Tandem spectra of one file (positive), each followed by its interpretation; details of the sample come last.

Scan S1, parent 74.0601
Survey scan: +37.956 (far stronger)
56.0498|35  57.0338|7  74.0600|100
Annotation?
Tentatively Aminoacetone, CC(=O)CN (C3H7NO, [M+H]+). (p = 0.52). RT = 15.5 min Energy setting: 40.
Peak assignments: m/z 56.0498 C3H6N+ (H2O lost) | m/z 57.0338 C3H5O+ (NH3 lost) | m/z 74.0600 C3H8NO+ precursor
Candidates for C3H7NO [M+H]+, with the chance of each: Aminoacetone, CC(=O)CN 0.52 | something else 0.48

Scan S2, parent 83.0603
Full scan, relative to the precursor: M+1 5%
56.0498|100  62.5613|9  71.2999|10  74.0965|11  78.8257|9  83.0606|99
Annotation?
Ion C4H7N2+, likely [M+H]+ of C4H6N2; structure open. (p = 0.96). RT = 15.6 min Energy setting: 40.
Peak assignments: m/z 56.0498 C3H6N+ (HCN lost) | m/z 83.0606 C4H7N2+ precursor
Candidates for C4H6N2 [M+H]+, with the chance of each: Fomepizole, Cc1cn[nH]c1 0.11 | 4-methylimidazole, Cc1cnc[nH]1 0.07 | something else 0.82

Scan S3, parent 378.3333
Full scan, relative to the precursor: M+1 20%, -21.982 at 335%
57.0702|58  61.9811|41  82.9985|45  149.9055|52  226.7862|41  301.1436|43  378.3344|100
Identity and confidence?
Ion formula C22H45NNaO2+; adduct and structure open. This ion alone may not settle the call. RT = 15.4 min Energy setting: 40.

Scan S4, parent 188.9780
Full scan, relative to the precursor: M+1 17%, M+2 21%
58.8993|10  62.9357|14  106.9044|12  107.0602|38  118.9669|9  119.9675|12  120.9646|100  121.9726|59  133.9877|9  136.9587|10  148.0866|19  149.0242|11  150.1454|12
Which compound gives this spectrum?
Likely inorganic or metal-containing ion. (p = 0.80). RT = 15.5 min Energy setting: 40.

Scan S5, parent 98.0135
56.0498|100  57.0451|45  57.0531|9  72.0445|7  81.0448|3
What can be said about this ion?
No confident formula. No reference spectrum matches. The spectrum may be mixed. RT = 15.4 min Energy setting: 40.

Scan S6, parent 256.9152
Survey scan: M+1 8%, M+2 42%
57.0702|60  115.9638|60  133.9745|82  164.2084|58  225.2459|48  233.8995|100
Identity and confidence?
Likely inorganic or metal-containing ion. A better scan would help confirm this. (p = 0.78). RT = 15.5 min Energy setting: 40.

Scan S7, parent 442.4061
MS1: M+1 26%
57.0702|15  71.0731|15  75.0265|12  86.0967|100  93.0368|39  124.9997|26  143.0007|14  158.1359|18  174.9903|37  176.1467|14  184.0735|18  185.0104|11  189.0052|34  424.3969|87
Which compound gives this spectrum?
Mass differences fit H2O to 424.3969. Tentative formulas, best first: C27H56NOS+, score 0.08. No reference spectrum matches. RT = 15.5 min Energy setting: 40.

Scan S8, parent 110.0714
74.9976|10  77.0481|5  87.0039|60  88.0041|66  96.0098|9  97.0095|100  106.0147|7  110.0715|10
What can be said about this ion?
Ion C5H8N3+, likely [M+H]+ of C5H7N3; structure open. Some main peaks are unassigned, so the spectrum may be mixed. The spectrum may be mixed. RT = 15.5 min Energy setting: 40.

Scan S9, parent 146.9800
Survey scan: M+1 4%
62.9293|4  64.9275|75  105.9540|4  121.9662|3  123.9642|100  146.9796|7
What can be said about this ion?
Likely inorganic or metal-containing ion. (p = 0.80). RT = 15.4 min Energy setting: 40.

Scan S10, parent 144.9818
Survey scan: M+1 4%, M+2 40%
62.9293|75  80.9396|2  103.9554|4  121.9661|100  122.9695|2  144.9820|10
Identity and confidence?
Likely inorganic or metal-containing ion. (p = 0.80). RT = 15.5 min Energy setting: 40.

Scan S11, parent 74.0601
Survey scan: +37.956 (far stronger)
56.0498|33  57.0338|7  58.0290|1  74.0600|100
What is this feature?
Ion C3H8NO+, likely [M+H]+ of C3H7NO; structure open. (p = 0.95). RT = 15.2 min Energy setting: 40.
Peak assignments: m/z 56.0498 C3H6N+ (H2O lost) | m/z 57.0338 C3H5O+ (NH3 lost) | m/z 74.0600 C3H8NO+ precursor
Candidates for C3H7NO [M+H]+, with the chance of each: Aminoacetone, CC(=O)CN 0.27 | Acetone oxime, CC(C)=NO 0.06 | N-Methylacetamide, CNC(C)=O 0.03 | 3-Aminopropanal, NCCC=O 0.03 | something else 0.61

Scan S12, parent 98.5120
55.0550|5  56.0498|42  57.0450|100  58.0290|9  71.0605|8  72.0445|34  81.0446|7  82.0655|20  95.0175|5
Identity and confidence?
No confident formula. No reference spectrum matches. The spectrum may be mixed. RT = 15.5 min Energy setting: 40.

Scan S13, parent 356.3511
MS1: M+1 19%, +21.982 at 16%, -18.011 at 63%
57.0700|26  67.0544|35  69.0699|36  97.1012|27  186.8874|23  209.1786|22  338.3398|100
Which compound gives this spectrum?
Ion formula C22H46NO2+; adduct and structure open. RT = 15.3 min Energy setting: 40.

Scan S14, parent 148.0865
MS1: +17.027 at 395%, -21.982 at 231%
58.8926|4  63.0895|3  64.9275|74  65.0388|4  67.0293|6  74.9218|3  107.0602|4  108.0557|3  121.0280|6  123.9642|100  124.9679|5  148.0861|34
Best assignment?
Tentative composition C8H10N3+. Some main peaks are unassigned, so the spectrum may be mixed. RT = 15.5 min Energy setting: 40.

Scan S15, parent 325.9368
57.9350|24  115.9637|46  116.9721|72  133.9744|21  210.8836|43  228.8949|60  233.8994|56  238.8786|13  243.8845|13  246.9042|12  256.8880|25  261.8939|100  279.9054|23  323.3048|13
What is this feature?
Likely inorganic or metal-containing ion. (p = 0.80). RT = 15.6 min Energy setting: 40.

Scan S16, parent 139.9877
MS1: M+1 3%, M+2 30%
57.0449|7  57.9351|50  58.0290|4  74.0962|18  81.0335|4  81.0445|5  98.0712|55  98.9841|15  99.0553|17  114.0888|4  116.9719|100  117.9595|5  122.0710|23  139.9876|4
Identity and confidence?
Likely inorganic or metal-containing ion. A better scan would help confirm this. (p = 0.78). RT = 15.4 min Energy setting: 40.

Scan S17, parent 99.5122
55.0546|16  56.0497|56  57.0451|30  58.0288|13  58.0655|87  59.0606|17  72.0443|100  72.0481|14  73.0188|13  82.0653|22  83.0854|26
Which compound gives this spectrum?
No confident formula. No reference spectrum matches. RT = 15.4 min Energy setting: 40.

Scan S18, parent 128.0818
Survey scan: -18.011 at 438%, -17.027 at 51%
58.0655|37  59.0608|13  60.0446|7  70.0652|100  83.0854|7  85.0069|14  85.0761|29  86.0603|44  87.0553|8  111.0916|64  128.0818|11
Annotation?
Tentative composition C5H10N3O+. A better scan would help confirm this. (p = 0.77). RT = 15.5 min Energy setting: 40.
Peak assignments: m/z 58.0655 C3H8N+ (C2H2N2O lost) | m/z 59.0608 C2H7N2+ (C3H3NO lost) | m/z 60.0446 C2H6NO+ (C3H4N2 lost) | m/z 70.0652 C4H8N+ (CH2N2O lost) | m/z 85.0761 C4H9N2+ (HNCO lost) | m/z 86.0603 C4H8NO+ (CH2N2 lost) | m/z 87.0553 C3H7N2O+ (C2H3N lost) | m/z 128.0818 C5H10N3O+ precursor

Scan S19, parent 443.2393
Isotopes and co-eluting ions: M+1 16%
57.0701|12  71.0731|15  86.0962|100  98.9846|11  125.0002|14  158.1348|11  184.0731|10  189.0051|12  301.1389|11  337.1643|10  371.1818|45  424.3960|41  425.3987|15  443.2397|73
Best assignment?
No confident formula. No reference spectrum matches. RT = 15.2 min Energy setting: 40.

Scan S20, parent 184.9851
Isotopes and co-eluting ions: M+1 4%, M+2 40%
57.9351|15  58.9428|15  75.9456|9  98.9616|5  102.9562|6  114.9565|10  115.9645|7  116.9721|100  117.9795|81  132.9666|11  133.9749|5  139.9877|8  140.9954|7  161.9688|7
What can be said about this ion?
Likely inorganic or metal-containing ion. (p = 0.80). RT = 15.5 min Energy setting: 40.

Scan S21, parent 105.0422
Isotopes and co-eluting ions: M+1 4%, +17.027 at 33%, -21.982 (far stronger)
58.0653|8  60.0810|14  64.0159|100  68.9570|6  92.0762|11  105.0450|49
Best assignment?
Tentative composition C4H6N2Na+. A better scan would help confirm this. (p = 0.77). RT = 15.3 min Energy setting: 40.
Peak assignments: m/z 64.0159 C2H3NNa+ (C2H3N lost)

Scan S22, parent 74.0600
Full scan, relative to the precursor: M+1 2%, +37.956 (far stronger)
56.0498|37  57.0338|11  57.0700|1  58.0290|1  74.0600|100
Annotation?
Ion C3H8NO+, likely [M+H]+ of C3H7NO; structure open. A better scan would help confirm this. (p = 0.85). RT = 15.4 min Energy setting: 40.
Peak assignments: m/z 56.0498 C3H6N+ (H2O lost) | m/z 57.0338 C3H5O+ (NH3 lost) | m/z 74.0600 C3H8NO+ precursor
Candidates for C3H7NO [M+H]+, with the chance of each: Aminoacetone, CC(=O)CN 0.46 | something else 0.54

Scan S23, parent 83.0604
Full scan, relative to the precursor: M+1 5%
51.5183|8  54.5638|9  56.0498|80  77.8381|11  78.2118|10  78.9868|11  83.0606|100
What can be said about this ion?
Ion formula C4H7N2+; adduct and structure open. (p = 1.00). RT = 15.4 min Energy setting: 40.
Peak assignments: m/z 56.0498 C3H6N+ (HCN lost) | m/z 83.0606 C4H7N2+ precursor
Candidates for C4H6N2 [M+H]+, with the chance of each: Fomepizole, Cc1cn[nH]c1 0.11 | 1-Methylimidazole, Cn1ccnc1 0.06 | something else 0.83

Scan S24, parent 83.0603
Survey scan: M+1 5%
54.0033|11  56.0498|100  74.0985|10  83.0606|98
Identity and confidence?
Ion C4H7N2+, likely [M+H]+ of C4H6N2; structure open. (p = 0.89). RT = 15.3 min Energy setting: 40.
Peak assignments: m/z 56.0498 C3H6N+ (HCN lost) | m/z 83.0606 C4H7N2+ precursor
Candidates for C4H6N2 [M+H]+, with the chance of each: Fomepizole, Cc1cn[nH]c1 0.08 | 2-(aziridin-1-yl)acetonitrile, N#CCN1CC1 0.06 | 2-aminobut-3-enenitrile, C=CC(N)C#N 0.06 | 4-methylimidazole, Cc1cnc[nH]1 0.03 | something else 0.77

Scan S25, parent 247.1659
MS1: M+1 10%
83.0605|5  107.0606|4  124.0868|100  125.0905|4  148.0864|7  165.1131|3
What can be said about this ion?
Tentative composition C12H19N6+. (p = 0.74). RT = 15.5 min Energy setting: 40.
Peak assignments: m/z 83.0605 C4H7N2+ (C8H12N4 lost) | m/z 107.0606 C6H7N2+ (C6H12N4 lost) | m/z 124.0868 C6H10N3+ (C6H9N3 lost) | m/z 148.0864 C8H10N3+ (C4H9N3 lost)

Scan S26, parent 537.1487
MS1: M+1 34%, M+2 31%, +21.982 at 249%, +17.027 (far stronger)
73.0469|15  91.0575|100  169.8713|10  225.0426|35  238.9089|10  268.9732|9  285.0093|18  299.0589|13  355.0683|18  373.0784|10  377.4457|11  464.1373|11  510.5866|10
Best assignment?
Likely siloxane background ion. (p = 0.95). RT = 15.7 min Energy setting: 40.

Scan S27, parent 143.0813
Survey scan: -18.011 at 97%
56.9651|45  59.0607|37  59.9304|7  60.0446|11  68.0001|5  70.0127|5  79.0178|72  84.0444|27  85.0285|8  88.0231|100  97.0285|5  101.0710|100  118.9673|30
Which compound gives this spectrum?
Ion C6H11N2O2+, likely [M+H]+ of C6H10N2O2; structure open. (p = 0.81). RT = 15.3 min Energy setting: 40.
Peak assignments: m/z 59.0607 C2H7N2+ (C4H4O2 lost) | m/z 60.0446 C2H6NO+ (C4H5NO lost) | m/z 79.0178 C5H3O+ (CH8N2O lost) | m/z 84.0444 C4H6NO+ (C2H5NO lost) | m/z 85.0285 C4H5O2+ (C2H6N2 lost) | m/z 97.0285 C5H5O2+ (CH6N2 lost) | m/z 101.0710 C4H9N2O+ (C2H2O lost)
Candidates for C6H10N2O2 [M+H]+, with the chance of each: N-[(Z)-2-acetamidoethenyl]acetamide, CC(=O)NC=CNC(C)=O 0.21 | CC(=O)N=C(C)NC(C)=O (in silico) 0.05 | CC(=O)N1CCN1C(C)=O (in silico) 0.05 | something else 0.69

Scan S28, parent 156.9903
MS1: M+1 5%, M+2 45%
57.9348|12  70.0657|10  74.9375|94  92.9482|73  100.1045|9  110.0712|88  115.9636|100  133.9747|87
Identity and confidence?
Likely inorganic or metal-containing ion. (p = 0.80). RT = 15.3 min Energy setting: 40.

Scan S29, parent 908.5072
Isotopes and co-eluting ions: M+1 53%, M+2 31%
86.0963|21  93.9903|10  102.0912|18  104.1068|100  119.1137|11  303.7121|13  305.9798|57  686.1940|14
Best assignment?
No confident formula. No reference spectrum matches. RT = 15.4 min Energy setting: 40.

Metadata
Source: Canis lupus familiaris
Acquired on: Thermo Q Exactive Orbitrap
Material: serum
Run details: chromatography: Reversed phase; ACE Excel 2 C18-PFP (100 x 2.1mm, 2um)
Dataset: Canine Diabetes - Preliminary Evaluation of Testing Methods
